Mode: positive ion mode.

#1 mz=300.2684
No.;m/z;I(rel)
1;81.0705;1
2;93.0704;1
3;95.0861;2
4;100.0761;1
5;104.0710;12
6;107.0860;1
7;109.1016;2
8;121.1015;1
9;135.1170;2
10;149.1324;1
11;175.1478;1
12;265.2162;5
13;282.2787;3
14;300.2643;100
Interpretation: Small ions: 149.1324 C11H17+, 135.1170 C10H15+, 121.1015 C9H13+, 109.1016 C8H13+, 107.0860 C8H11+, 100.0761 C5H10NO+, 95.0861 C7H11+, 93.0704 C7H9+, 81.0705 C6H9+. RT = 593 s

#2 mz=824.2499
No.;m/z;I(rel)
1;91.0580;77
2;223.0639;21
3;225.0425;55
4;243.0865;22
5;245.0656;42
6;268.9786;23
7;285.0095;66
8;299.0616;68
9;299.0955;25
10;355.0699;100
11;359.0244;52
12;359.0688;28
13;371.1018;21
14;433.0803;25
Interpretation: Reads as siloxane background ion. RT = 690 s

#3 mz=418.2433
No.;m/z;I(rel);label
1;95.0861;36;C7H11+
2;101.0602;34;C5H9O2+
3;107.0858;29;C8H11+
4;109.1015;44;C8H13+
5;111.0442;53;C6H7O2+
6;123.1173;26;C9H15+
7;129.0547;59;C6H9O3+
8;147.0651;36;C6H11O4+
9;183.1015;29;C10H15O3+
10;201.1120;100;C10H17O4+
11;289.0825;30;
12;331.1304;41;
13;345.1466;23;
14;401.2190;26;
Interpretation: Best ion formula, uncertain: C20H36NO8+. RT = 572 s

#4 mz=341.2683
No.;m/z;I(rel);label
1;81.0705;25;C6H9+
2;83.0861;15;C6H11+
3;89.0603;100;
4;93.0705;21;C7H9+
5;95.0861;43;C7H11+
6;107.0858;29;C8H11+
7;109.1015;37;C8H13+
8;119.0858;18;C9H11+
9;121.1014;34;C9H13+
10;123.0806;17;C8H11O+
11;123.1171;21;C9H15+
12;133.0861;60;
13;135.1169;35;C10H15+
14;323.2016;16;
Interpretation: [M+H]+ of C20H36O4; a weak lead is 3-[(Z)-tetradec-9-enoyl]oxyhexanoic acid, CCCCC=CCCCCCCCC(=O)OC(CCC)CC(=O)O or something close to it. RT = 580 s.
Candidates for C20H36O4 [M+H]+, with the chance of each: 19% 3-[(Z)-tetradec-9-enoyl]oxyhexanoic acid, CCCCC=CCCCCCCCC(=O)OC(CCC)CC(=O)O | 81% none of these

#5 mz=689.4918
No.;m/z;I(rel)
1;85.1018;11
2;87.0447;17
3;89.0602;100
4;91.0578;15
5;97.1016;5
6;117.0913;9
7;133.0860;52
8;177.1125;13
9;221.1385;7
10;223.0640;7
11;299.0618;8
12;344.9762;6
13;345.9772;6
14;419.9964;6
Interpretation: Small ions: 133.0860 C6H13O3+, 117.0913 C6H13O2+, 89.0602 C4H9O2+, 85.1018 C6H13+. RT = 695 s

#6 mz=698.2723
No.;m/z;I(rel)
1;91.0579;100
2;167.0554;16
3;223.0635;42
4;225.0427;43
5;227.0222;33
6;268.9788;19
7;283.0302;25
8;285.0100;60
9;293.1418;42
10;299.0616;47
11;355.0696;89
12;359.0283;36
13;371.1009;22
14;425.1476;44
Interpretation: Reads as siloxane background ion. RT = 756 s

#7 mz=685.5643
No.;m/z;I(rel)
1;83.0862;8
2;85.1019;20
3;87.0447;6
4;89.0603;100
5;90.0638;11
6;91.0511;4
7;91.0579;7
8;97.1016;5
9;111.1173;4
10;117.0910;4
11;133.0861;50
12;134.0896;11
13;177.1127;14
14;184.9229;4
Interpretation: Best ion formula, uncertain: C36H78NO10+. What was isolated is the M+1 isotope of that ion. RT = 748 s

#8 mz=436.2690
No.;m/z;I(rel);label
1;95.0860;8;C7H11+
2;109.1016;9;C8H13+
3;121.1014;10;C9H13+
4;147.1165;8;C11H15+
5;281.2267;13;C21H29+
6;309.2209;23;C22H29O+
7;327.2316;60;C22H31O2+
8;337.2163;10;C23H29O2+ (loss of CH9NO4)
9;355.2266;100;C23H31O3+ (loss of CH7NO3)
10;373.2373;50;C23H33O4+ (loss of CH5NO2)
11;383.2214;7;C24H31O4+ (loss of 2 H2O + NH3)
12;401.2323;91;C24H33O5+ (loss of H2O + NH3)
13;419.2438;8;C24H35O6+ (loss of NH3)
14;436.2730;12;C24H38NO6+ precursor
Interpretation: [M+NH4]+ of C24H34O6; a weak lead is CC(C)C1=CC23CCC4C(C)(C(=O)O)CCCC4(C)C2CC1C(C(=O)O)C3C(=O)O or something close to it. RT = 569 s.
Candidates for C24H34O6 [M+NH4]+, with the chance of each: 36% CC(C)C1=CC23CCC4C(C)(C(=O)O)CCCC4(C)C2CC1C(C(=O)O)C3C(=O)O | 6% CC(C)C1=CC23CCC4C(C)(C(=O)O)CCCC4(C)C2CC1C(OC=O)C3C(=O)O | 4% CC(C)C12C=C3C(CC4C(C)(C(=O)O)CCCC4(C)C3CC1)C(C(=O)O)C2C(=O)O | 54% none of these

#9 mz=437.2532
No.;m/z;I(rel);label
1;81.0707;15;C6H9+
2;85.0654;100;C5H9O+
3;95.0861;12;C7H11+
4;107.0860;13;C8H11+
5;109.1017;17;C8H13+
6;123.0807;17;C8H11O+
7;157.1007;15;C12H13+
8;175.1116;31;C12H15O+
9;211.1476;25;C16H19+
10;229.1591;23;C16H21O+
11;239.1424;26;
12;257.1536;14;C17H21O2+
13;281.1900;44;
14;299.2002;67;C20H27O2+
Interpretation: C24H37O7+; most likely C24H36O7 as [M+H]+. No structure assigned. RT = 585 s

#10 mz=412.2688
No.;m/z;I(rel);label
1;81.0706;5;C6H9+
2;89.0602;100;
3;95.0861;6;C7H11+
4;107.0860;5;C8H11+
5;109.1014;5;C8H13+
6;121.1012;5;C9H13+
7;123.0808;8;C8H11O+
8;133.0860;76;
9;145.1015;6;C11H13+
10;147.1168;5;C11H15+
11;177.1122;15;
12;239.1483;5;
13;283.1751;37;
14;395.2986;12;
Interpretation: Best ion formula, uncertain: C22H38NO6+. RT = 574 s

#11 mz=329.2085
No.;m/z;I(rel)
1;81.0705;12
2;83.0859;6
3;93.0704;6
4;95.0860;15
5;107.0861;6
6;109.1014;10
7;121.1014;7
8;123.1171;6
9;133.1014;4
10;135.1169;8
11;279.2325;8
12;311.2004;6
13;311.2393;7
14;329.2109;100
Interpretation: Small ions: 135.1169 C10H15+, 133.1014 C10H13+, 123.1171 C9H15+, 121.1014 C9H13+, 109.1014 C8H13+, 107.0861 C8H11+, 95.0860 C7H11+, 93.0704 C7H9+, 83.0859 C6H11+. RT = 618 s

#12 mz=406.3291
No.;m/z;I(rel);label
1;90.9658;5;
2;111.0570;5;
3;115.0760;15;C6H11O2+
4;122.1315;5;
5;124.0878;6;
6;218.2552;6;
7;252.0533;7;
8;283.0632;6;
9;360.3238;100;C22H43NNaO+ (loss of CH2O2)
Interpretation: C23H45NNaO3+; most likely C23H45NO3 as [M+Na]+. No structure assigned. Another ion of the same compound would help confirm this. RT = 691 s

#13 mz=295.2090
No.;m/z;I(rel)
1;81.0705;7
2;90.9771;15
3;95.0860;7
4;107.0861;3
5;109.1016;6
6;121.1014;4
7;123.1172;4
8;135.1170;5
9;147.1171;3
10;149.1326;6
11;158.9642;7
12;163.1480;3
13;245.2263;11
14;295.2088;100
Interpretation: Small ions: 163.1480 C12H19+, 149.1326 C11H17+, 147.1171 C11H15+, 135.1170 C10H15+, 123.1172 C9H15+, 121.1014 C9H13+, 109.1016 C8H13+, 107.0861 C8H11+, 95.0860 C7H11+, 81.0705 C6H9+. RT = 646 s

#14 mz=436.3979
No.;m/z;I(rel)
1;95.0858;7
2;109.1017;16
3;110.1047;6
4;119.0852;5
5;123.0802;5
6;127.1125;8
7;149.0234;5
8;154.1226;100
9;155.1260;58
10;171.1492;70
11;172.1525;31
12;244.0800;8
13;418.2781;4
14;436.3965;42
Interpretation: Best ion formula, uncertain: C27H51N2O2+. What was isolated is the M+1 isotope of that ion. RT = 659 s

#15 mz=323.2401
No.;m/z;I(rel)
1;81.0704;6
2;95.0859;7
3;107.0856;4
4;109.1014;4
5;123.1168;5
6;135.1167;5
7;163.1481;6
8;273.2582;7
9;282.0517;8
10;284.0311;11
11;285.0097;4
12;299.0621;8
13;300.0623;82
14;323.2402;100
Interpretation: Small ions: 163.1481 C12H19+, 135.1167 C10H15+, 123.1168 C9H15+, 95.0859 C7H11+, 81.0704 C6H9+. RT = 668 s

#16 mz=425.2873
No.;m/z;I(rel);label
1;81.0705;28;C6H9+
2;93.0704;17;C7H9+
3;95.0860;33;C7H11+
4;107.0859;23;C8H11+
5;109.1014;28;C8H13+
6;119.0859;22;C9H11+
7;121.1015;24;C9H13+
8;123.0805;28;C8H11O+
9;123.1171;15;C9H15+
10;133.1016;15;C10H13+
11;135.1170;19;C10H15+
12;171.0627;20;C6H12NaO4+
13;210.1853;59;
14;425.2868;100;C22H42NaO6+ precursor
Interpretation: C22H42NaO6+; most likely C22H42O6 as [M+Na]+. No structure assigned. Another ion of the same compound would help confirm this. RT = 587 s

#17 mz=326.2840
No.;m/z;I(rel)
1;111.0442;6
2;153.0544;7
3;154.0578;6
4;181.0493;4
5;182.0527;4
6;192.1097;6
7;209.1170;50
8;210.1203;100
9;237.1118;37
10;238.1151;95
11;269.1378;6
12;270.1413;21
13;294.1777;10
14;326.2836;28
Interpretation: Small ions: 111.0442 C6H7O2+. RT = 604 s

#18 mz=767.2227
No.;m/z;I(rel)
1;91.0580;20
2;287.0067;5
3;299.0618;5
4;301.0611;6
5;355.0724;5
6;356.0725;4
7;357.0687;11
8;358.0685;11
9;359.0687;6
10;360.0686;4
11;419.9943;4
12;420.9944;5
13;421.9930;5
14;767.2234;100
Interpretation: No confident match or formula. RT = 767 s

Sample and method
Source given for the study: environmental samples
Instrument: Q Exactive
Preparation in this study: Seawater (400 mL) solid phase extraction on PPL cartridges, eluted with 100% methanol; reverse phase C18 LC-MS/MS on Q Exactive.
Run details: method: C18 reverse phase, Q Exactive; setting: nearshore; depth (m): 10; material: seawater dissolved organic matter; extract: solid phase extraction (PPL), methanol elution
Title: DOM samples from Aruba 2019
Keywords: dissolved organic matter
